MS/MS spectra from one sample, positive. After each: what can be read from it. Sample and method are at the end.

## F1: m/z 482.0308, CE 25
VERY STRONG (60-100%)	402.0733 [C16H15F3N3O4S+ (loss of SO3)]
STRONG (25-60%)	482.0302 [precursor]
MEDIUM (5-25%)	268.0254,222.0740 [C9H11F3NO2+],338.1115,135.0555 [C7H7N2O+]
-> Likely formula C16H14F3N3O7S2 ([M+H]+, ion C16H15F3N3O7S2+). A better scan would help confirm this. Confidence 0.87.

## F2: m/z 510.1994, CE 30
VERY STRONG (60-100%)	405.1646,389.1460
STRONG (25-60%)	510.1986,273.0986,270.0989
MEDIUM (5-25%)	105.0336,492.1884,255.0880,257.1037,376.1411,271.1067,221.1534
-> Losses from the precursor: H2O to 492.1884. No confident formula. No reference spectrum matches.

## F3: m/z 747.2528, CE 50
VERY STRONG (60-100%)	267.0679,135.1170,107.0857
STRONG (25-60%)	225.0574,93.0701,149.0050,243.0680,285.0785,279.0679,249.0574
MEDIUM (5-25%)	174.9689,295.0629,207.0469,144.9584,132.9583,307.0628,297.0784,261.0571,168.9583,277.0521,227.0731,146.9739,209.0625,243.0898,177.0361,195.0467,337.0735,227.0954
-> Small ions: 135.1170 C10H15+, 107.0857 C8H11+, 93.0701 C7H9+. Candidate ion formulas, none certain: C31H50NaO15P2+, score 0.14. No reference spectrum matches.

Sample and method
Study organism: Homo sapiens
Project: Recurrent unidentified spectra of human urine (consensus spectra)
